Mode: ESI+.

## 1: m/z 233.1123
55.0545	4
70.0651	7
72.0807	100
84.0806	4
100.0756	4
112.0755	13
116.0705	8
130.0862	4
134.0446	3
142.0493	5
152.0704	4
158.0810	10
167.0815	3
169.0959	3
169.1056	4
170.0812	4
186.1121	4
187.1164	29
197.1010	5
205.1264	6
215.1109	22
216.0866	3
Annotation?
Ranked ion formulas (unconfirmed): C9H17N2O5+, score 0.73. The first would be C9H16N2O5 as [M+H]+. Under C9H17N2O5+: fragments: 158.0810 C7H12NO3+, 142.0493 C6H8NO3+, 116.0705 C5H10NO2+, 112.0755 C6H10NO+, 84.0806 C5H10N+, 72.0807 C4H10N+, 70.0651 C4H8N+, 55.0545 C4H7+. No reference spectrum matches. RT 2.7 min.

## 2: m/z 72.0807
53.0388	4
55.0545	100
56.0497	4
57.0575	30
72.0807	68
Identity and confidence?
Composition C4H10N+; not identified further. RT 2.7 min.
Annotated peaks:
55.0545 C4H7+ (loss of NH3)
56.0497 C3H6N+ (loss of CH4)
72.0807 C4H10N+ precursor

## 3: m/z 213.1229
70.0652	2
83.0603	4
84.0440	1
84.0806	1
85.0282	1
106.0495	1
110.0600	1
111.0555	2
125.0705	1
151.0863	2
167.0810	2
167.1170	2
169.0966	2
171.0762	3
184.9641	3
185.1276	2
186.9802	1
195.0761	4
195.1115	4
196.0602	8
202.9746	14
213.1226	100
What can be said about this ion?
Composition C10H17N2O3+; not identified further. A better scan would help confirm this. RT 2.7 min.

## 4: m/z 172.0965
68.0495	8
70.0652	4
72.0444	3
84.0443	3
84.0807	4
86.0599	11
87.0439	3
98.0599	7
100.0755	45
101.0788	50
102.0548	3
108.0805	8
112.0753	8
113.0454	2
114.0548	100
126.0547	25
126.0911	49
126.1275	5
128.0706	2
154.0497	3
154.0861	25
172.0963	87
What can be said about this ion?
Ion C8H14NO3+, likely [M+H]+ of C8H13NO3; structure open. RT 2.7 min.
Annotated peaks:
68.0495 C4H6N+
70.0652 C4H8N+
84.0807 C5H10N+ (loss of C3H4O3)
86.0599 C4H8NO+ (loss of C4H6O2)
98.0599 C5H8NO+ (loss of C3H6O2)
100.0755 C5H10NO+ (loss of C3H4O2)
108.0805 C7H10N+ (loss of CH2O2 + H2O)
112.0753 C6H10NO+ (loss of C2H4O2)
114.0548 C5H8NO2+ (loss of C3H6O)
126.0547 C6H8NO2+ (loss of C2H6O)
126.0911 C7H12NO+ (loss of CH2O2)
154.0861 C8H12NO2+ (loss of H2O)
172.0963 C8H14NO3+ precursor

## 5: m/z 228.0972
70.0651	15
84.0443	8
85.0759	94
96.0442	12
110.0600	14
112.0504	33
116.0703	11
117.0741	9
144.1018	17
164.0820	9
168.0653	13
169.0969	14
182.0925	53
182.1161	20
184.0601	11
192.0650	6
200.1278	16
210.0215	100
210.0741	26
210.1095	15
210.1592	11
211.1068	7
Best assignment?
Ion C9H14N3O4+, likely [M+H]+ of C9H13N3O4; structure open. RT 2.7 min.
Annotated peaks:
70.0651 C4H8N+
84.0443 C4H6NO+
85.0759 C4H9N2+
96.0442 C5H6NO+
110.0600 C6H8NO+
112.0504 C4H6N3O+
116.0703 C5H10NO2+
144.1018 C7H14NO2+ (loss of C2N2O2)
164.0820 C8H10N3O+ (loss of CH2O2 + H2O)
168.0653 C8H10NO3+ (loss of CH4N2O)
169.0969 C8H13N2O2+ (loss of CHNO2)
182.0925 C8H12N3O2+ (loss of CH2O2)
184.0601 C8H10NO4+ (loss of CH4N2)

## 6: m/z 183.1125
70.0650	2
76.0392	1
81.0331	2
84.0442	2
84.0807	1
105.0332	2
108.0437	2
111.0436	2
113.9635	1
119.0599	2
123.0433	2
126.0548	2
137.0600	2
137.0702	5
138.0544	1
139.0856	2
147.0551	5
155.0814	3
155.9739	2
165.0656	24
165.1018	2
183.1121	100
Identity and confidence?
Best ion formula, uncertain: C9H15N2O2+. RT 2.7 min.

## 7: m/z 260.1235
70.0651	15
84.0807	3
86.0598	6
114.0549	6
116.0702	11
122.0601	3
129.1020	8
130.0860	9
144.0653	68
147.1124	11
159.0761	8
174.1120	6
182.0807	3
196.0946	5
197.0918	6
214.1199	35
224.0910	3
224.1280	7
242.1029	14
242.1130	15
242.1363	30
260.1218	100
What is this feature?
Precursor loses H2O to 242.1130. Low-mass fragments fit 174.1120 C8H16NO3+, 159.0761 C6H11N2O3+, 147.1124 C6H15N2O2+, 144.0653 C6H10NO3+, 130.0860 C6H12NO2+, 129.1020 C6H13N2O+, 116.0702 C5H10NO2+, 114.0549 C5H8NO2+, 86.0598 C4H8NO+, 70.0651 C4H8N+. No formula scored well. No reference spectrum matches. RT 2.7 min.

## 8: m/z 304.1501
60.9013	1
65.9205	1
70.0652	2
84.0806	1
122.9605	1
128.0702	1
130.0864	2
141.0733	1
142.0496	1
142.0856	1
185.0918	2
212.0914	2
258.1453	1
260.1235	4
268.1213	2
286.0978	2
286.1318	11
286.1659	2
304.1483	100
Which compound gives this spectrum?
Composition C12H22N3O6+; not identified further. A better scan would help confirm this. RT 2.7 min.

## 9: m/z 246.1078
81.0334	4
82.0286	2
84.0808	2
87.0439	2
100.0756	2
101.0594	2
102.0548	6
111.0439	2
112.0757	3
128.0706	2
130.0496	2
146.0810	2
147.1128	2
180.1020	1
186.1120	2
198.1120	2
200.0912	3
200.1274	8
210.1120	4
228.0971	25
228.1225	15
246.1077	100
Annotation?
Best ion formula, uncertain: C9H16N3O5+. RT 2.7 min.
Ranked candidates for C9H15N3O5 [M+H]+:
CC(=NO)c1ncc(C(O)C(O)C(O)CO)[nH]1 (0.38)
O=C1CNC(C(=O)NC(CCO)C(=O)O)CN1 (0.08)
something else (0.54)
Annotated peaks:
81.0334 C5H5O+
82.0286 C4H4NO+
84.0808 C5H10N+
87.0439 C4H7O2+
100.0756 C5H10NO+
101.0594 C5H9O2+
102.0548 C4H8NO2+
111.0439 C6H7O2+
112.0757 C6H10NO+
128.0706 C6H10NO2+
130.0496 C5H8NO3+
146.0810 C6H12NO3+
147.1128 C6H15N2O2+ (loss of C3HNO3)
228.0971 C9H14N3O4+ (loss of H2O)
246.1077 C9H16N3O5+ precursor

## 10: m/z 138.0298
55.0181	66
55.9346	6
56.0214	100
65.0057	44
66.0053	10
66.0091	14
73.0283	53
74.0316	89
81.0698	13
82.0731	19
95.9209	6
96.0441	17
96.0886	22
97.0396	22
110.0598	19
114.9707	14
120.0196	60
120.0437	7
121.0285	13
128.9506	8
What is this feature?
Composition C4H9O3S+; not identified further. The selected precursor is its M+1 isotope peak. RT 2.7 min.

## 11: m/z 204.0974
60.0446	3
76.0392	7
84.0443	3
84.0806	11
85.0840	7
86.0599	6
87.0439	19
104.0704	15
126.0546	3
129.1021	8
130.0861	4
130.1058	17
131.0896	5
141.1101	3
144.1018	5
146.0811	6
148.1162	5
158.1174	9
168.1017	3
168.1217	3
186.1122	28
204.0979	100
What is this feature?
Composition C7H14N3O4+; not identified further. Another ion of the same compound would help confirm this. RT 2.7 min.
Annotated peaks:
60.0446 C2H6NO+
76.0392 C2H6NO2+
84.0443 C4H6NO+
84.0806 C5H10N+
86.0599 C4H8NO+
87.0439 C4H7O2+
104.0704 C4H10NO2+
126.0546 C6H8NO2+ (loss of CH6N2O2)
129.1021 C6H13N2O+ (loss of CHNO3)
130.0861 C6H12NO2+ (loss of CH2N2O2)
146.0811 C6H12NO3+ (loss of CH2N2O)
204.0979 C7H14N3O4+ precursor

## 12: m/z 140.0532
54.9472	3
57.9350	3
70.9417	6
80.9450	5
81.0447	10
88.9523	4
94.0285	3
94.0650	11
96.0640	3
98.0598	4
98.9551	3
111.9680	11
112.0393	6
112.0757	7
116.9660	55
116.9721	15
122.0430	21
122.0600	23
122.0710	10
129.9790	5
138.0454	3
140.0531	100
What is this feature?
Precursor loses H2O to 122.0430. Low-mass fragments fit 94.0650 C6H8N+. No formula scored well. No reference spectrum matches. RT 2.7 min.

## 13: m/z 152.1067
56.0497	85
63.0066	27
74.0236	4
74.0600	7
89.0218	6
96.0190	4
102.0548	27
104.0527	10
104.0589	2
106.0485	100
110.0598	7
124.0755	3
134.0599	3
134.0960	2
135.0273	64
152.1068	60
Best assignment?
Ion C9H14NO+, likely [M+H]+ of C9H13NO; structure open. RT 2.7 min.

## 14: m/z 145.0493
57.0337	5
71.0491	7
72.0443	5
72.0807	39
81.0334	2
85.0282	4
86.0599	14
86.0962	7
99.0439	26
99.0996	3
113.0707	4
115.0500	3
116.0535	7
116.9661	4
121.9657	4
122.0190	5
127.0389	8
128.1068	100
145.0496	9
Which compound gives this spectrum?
Composition C6H9O4+; not identified further. Some main peaks are unassigned, so the spectrum may be mixed. RT 2.7 min.

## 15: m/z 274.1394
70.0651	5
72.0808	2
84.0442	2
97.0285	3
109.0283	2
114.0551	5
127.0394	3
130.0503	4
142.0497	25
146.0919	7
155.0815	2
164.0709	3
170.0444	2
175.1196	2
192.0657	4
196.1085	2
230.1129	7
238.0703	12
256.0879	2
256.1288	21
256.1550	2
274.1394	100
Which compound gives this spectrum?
Best ion formula, uncertain: C11H20N3O5+. RT 2.8 min.
Annotated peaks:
70.0651 C4H8N+
72.0808 C4H10N+
84.0442 C4H6NO+
97.0285 C5H5O2+
109.0283 C6H5O2+
114.0551 C5H8NO2+
127.0394 C6H7O3+
130.0503 C5H8NO3+
142.0497 C6H8NO3+
146.0919 C5H12N3O2+
155.0815 C7H11N2O2+
164.0709 C9H10NO2+
170.0444 C7H8NO4+
192.0657 C10H10NO3+ (loss of CH10N2O2)
196.1085 C9H14N3O2+ (loss of C2H6O3)
230.1129 C9H16N3O4+ (loss of C2H4O)
256.1288 C11H18N3O4+ (loss of H2O)
274.1394 C11H20N3O5+ precursor

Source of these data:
Species: Homo sapiens
Extract: wet
Material: stool
Treatment: vegan diet
Method: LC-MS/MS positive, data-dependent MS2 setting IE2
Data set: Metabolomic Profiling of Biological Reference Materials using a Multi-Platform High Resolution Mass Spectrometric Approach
Keywords: Metabolomics, Biofluid
